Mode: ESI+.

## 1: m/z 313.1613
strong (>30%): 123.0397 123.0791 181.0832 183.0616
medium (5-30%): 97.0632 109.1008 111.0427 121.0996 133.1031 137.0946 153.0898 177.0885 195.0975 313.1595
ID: Best ion formula, uncertain: C14H26NaO6+. Another ion of the same compound would help confirm this. Confidence 0.64. Observed at 10.5 min.
Assigned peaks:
- m/z 97.0632 C6H9O+
- m/z 109.1008 C8H13+
- m/z 111.0427 C6H7O2+
- m/z 121.0996 C9H13+
- m/z 137.0946 C9H13O+
- m/z 153.0898 C9H13O2+
- m/z 177.0885 C11H13O2+
- m/z 183.0616 C7H12NaO4+
- m/z 313.1595 C14H26NaO6+ (precursor)

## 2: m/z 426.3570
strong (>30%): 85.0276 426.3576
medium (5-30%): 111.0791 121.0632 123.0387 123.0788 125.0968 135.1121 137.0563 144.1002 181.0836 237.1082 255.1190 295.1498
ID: Tentative formulas, best first: C25H48NO4+ (51% of fragment height). If right, neutral C25H47NO4, [M+H]+. Under C25H48NO4+: fragment formulas: 144.1002 C7H14NO2+, 121.0632 C8H9O+, 111.0791 C7H11O+, 85.0276 C4H5O2+. Observed at 7.7 min.

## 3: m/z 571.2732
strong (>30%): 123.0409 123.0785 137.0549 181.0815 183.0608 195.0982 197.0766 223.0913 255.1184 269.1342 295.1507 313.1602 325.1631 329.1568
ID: Tentative formulas, best first: C26H44NaO12+ (100% of fragment height). Observed at 10.4 min.

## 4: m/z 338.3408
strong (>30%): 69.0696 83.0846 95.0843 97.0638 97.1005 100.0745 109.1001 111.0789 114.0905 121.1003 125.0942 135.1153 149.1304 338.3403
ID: Ion C22H44NO+, likely [M+H]+ of C22H43NO; structure open. Class: Fatty Acyls. Confidence 0.96. Observed at 9.6 min.
Assigned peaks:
- m/z 69.0696 C5H9+
- m/z 83.0846 C6H11+
- m/z 95.0843 C7H11+
- m/z 97.0638 C6H9O+
- m/z 97.1005 C7H13+
- m/z 100.0745 C5H10NO+
- m/z 109.1001 C8H13+
- m/z 111.0789 C7H11O+
- m/z 114.0905 C6H12NO+
- m/z 121.1003 C9H13+
- m/z 125.0942 C8H13O+
- m/z 135.1153 C10H15+
- m/z 149.1304 C11H17+
- m/z 338.3403 C22H44NO+ (precursor)

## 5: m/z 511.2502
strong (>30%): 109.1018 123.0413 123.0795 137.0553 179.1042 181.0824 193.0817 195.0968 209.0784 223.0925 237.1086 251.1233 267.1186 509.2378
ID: No confident match or formula. Observed at 10.4 min.

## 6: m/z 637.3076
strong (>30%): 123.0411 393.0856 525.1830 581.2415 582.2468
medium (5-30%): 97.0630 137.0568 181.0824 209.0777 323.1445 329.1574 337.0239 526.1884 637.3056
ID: Losses from the precursor: C4H8 to 581.2415. Observed at 8.7 min.

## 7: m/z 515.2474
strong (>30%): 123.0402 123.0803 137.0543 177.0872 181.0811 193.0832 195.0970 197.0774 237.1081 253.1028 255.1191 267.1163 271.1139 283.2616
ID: Best ion formula, uncertain: C21H35N6O9+. The call may need more than this one scan. Confidence 0.55. Observed at 9.6 min.
Assigned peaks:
- m/z 177.0872 C7H9N6+
- m/z 193.0832 C11H13O3+

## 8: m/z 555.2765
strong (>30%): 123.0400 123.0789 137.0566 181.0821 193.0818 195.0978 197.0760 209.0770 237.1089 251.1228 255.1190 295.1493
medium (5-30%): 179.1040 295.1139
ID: Tentative formulas, best first: C26H44NaO11+ (96% of fragment height). Observed at 9.9 min.

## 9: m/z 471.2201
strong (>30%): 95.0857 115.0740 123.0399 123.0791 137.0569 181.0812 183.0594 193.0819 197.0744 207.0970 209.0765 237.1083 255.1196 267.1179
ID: Fragments with one fitting formula: 95.0857 C7H11+. Observed at 9.2 min.

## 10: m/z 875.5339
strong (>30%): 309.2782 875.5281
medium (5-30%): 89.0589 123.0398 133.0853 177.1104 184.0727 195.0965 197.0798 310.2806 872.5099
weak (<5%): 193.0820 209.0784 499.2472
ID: Fragments with one fitting formula: 133.0853 C6H13O3+, 89.0589 C4H9O2+. Observed at 8.0 min.

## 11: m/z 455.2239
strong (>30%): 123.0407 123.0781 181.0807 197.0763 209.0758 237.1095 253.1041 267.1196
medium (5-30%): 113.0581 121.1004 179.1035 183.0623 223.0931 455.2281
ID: Ion C21H36NaO9+, likely [M+Na]+ of C21H36O9; structure open. This scan alone may not settle the call. Confidence 0.83. Observed at 10.2 min.
Assigned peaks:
- m/z 113.0581 C6H9O2+
- m/z 121.1004 C9H13+
- m/z 179.1035 C9H16NaO2+
- m/z 253.1041 C13H17O5+

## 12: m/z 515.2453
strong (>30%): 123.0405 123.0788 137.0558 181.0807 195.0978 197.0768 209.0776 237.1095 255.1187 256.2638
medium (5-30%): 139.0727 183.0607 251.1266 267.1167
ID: Best ion formula, uncertain: C21H35N6O9+. The call may need more than this one scan. Confidence 0.71. Observed at 10.3 min.
Assigned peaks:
- m/z 139.0727 C6H9N3O+•

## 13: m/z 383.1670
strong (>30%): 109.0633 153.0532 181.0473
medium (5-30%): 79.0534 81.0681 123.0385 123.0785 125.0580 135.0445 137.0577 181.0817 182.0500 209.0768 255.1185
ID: Best ion formula, uncertain: C19H27O8+. The call may need more than this one scan. Confidence 0.55. Observed at 8.3 min.
Assigned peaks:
- m/z 79.0534 C6H7+
- m/z 81.0681 C6H9+
- m/z 109.0633 C7H9O+
- m/z 125.0580 C7H9O2+
- m/z 153.0532 C8H9O3+
- m/z 181.0473 C9H9O4+

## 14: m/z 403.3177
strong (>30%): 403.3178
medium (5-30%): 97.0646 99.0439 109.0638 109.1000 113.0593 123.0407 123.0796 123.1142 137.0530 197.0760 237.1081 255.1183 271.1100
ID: Fragments with one fitting formula: 113.0593 C6H9O2+, 109.1000 C8H13+, 99.0439 C5H7O2+, 97.0646 C6H9O+. Observed at 8.6 min.

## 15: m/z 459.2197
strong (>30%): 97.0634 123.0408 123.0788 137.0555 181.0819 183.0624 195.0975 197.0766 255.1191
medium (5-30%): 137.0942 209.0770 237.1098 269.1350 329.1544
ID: Best ion formula, uncertain: C20H36NaO10+. Another ion of the same compound would help confirm this. Confidence 0.81. Observed at 10.1 min.
Assigned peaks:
- m/z 97.0634 C6H9O+
- m/z 137.0942 C9H13O+
- m/z 183.0624 C9H11O4+

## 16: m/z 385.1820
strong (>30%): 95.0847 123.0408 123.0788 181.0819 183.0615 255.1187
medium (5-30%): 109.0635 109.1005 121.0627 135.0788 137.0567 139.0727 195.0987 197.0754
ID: Best ion formula, uncertain: C26H25O3+. May be an in-source fragment. Some main peaks are unassigned, so the spectrum may be mixed. Observed at 10.1 min.

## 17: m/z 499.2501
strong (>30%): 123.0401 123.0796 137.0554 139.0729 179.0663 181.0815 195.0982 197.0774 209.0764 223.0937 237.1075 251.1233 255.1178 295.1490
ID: Tentative formulas, best first: C23H40NaO10+ (100% of fragment height). Observed at 10.0 min.

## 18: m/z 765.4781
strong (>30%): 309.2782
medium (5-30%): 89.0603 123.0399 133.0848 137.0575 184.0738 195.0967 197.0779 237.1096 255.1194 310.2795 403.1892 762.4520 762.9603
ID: Best ion formula, uncertain: C42H69O12+. The call may need more than this one scan. Observed at 8.1 min.

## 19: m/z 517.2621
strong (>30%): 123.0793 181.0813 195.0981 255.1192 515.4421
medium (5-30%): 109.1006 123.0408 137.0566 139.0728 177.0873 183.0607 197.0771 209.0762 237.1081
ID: Fragments with one fitting formula: 109.1006 C8H13+. Observed at 10.2 min.

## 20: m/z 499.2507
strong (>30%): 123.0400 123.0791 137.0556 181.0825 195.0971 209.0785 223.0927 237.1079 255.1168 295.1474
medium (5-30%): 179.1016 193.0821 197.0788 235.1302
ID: Ion C23H40NaO10+, likely [M+Na]+ of C23H40O10; structure open. This scan alone may not settle the call. Confidence 0.71. Observed at 9.4 min.
Assigned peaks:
- m/z 179.1016 C9H16NaO2+
- m/z 193.0821 C9H14NaO3+
- m/z 223.0927 C10H16NaO4+
- m/z 235.1302 C14H19O3+
- m/z 295.1474 C14H24NaO5+

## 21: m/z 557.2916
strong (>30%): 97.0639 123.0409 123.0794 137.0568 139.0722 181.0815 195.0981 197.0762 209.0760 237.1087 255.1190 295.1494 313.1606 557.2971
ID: Tentative formulas, best first: C26H46NaO11+ (100% of fragment height). Observed at 10.2 min.

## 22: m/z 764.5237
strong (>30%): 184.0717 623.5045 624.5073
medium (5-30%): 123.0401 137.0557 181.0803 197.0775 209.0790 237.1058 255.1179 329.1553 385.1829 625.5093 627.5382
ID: Best ion formula, uncertain: C43H75NO8P+. Observed at 8.6 min.

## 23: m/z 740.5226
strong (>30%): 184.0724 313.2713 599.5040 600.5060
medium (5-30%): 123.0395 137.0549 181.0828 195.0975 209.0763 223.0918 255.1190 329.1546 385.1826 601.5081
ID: Composition C41H75NO8P+; not identified further. Observed at 9.3 min.

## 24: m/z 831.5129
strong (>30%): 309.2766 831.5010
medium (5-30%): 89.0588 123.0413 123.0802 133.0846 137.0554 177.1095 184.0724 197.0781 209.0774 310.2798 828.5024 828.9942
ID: Fragments with one fitting formula: 89.0588 C4H9O2+. Observed at 8.1 min.

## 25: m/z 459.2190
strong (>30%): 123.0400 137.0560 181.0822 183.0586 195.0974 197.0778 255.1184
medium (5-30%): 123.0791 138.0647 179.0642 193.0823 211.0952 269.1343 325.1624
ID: Unassigned. Observed at 9.5 min.

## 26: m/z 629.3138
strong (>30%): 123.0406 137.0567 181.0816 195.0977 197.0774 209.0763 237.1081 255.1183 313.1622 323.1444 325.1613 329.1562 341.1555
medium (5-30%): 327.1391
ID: Tentative formulas, best first: C29H50NaO13+ (96% of fragment height). Observed at 10.3 min.

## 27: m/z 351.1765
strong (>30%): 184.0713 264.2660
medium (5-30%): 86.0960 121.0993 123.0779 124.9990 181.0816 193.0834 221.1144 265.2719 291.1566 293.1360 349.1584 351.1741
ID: Fragments with one fitting formula: 121.0993 C9H13+, 86.0960 C5H12N+. Observed at 9.7 min.

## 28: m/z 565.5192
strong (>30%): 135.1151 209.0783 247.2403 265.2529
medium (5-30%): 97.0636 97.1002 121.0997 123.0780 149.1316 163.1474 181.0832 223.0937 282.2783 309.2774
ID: Best ion formula, uncertain: C36H69O4+. Class: Fatty Acyls. Confidence 0.80. Observed at 8.9 min.
Assigned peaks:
- m/z 97.0636 C6H9O+
- m/z 97.1002 C7H13+
- m/z 121.0997 C9H13+
- m/z 135.1151 C10H15+
- m/z 149.1316 C11H17+
- m/z 163.1474 C12H19+
- m/z 247.2403 C18H31+
- m/z 309.2774 C20H37O2+

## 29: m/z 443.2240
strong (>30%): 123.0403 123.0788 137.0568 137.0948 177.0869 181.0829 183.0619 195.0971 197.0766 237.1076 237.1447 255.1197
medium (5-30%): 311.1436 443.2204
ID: Best ion formula, uncertain: C20H36NaO9+. This scan alone may not settle the call. Confidence 0.72. Observed at 9.3 min.
Assigned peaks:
- m/z 137.0948 C9H13O+
- m/z 177.0869 C9H14NaO2+
- m/z 183.0619 C7H12NaO4+
- m/z 311.1436 C14H24NaO6+
- m/z 443.2204 C20H36NaO9+ (precursor)

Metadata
Study organism: Homo sapiens
MS platform: maXis
Study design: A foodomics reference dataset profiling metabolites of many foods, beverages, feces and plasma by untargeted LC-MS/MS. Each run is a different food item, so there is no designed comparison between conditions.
Extract: ethanol
Method: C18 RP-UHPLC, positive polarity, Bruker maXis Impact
Dataset: CIAO C18-LC-MS/MS Positive Polarity
Tags: fecal, plasma, food
